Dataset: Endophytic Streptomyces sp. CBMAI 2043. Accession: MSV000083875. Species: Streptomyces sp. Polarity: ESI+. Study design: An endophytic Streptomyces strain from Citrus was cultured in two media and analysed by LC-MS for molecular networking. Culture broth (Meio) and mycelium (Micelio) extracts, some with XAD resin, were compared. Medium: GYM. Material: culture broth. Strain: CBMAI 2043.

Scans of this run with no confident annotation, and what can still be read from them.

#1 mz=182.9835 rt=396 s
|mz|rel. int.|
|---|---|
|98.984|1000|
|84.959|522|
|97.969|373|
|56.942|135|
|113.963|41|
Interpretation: Likely inorganic or metal-containing ion. Estimated probability 0.80.

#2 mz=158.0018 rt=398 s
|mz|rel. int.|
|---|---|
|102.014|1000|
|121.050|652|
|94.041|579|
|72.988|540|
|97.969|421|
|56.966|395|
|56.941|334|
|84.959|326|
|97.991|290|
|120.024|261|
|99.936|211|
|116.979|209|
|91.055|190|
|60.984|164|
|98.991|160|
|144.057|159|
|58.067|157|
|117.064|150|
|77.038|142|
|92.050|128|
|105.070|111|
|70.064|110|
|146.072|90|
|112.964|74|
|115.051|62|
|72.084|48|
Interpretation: No confident match or formula.

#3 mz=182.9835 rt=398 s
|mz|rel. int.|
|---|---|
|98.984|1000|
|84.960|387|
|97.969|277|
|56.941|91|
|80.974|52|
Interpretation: Likely inorganic or metal-containing ion. Estimated probability 0.80.

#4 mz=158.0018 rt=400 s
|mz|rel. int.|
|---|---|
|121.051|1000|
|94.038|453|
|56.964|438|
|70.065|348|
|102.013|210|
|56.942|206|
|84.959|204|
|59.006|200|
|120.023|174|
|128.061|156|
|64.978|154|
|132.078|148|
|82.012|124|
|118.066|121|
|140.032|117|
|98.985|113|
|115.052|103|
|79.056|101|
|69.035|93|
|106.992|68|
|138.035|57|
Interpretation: Not annotated.

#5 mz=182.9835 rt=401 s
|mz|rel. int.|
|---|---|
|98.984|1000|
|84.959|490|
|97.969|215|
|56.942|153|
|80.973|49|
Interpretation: Likely inorganic or metal-containing ion. Estimated probability 0.80.

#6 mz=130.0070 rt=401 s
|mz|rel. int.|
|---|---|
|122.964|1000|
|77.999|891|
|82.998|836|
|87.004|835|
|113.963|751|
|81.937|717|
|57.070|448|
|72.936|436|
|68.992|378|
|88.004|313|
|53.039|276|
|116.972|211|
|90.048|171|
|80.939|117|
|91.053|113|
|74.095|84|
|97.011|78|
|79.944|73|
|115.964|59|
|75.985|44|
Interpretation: Likely iron adduct ion: FeC4H10O+. Estimated probability 0.97.

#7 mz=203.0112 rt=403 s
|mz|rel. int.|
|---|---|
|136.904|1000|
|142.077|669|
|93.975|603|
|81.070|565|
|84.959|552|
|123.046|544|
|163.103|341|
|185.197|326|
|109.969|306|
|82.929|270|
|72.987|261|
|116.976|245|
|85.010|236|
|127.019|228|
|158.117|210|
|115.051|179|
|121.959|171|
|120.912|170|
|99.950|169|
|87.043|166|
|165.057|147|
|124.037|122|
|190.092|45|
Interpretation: Precursor loses HPO3 to 123.046.

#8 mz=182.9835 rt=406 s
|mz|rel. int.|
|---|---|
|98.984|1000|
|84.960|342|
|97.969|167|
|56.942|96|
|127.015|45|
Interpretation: Likely inorganic or metal-containing ion. Estimated probability 0.80.
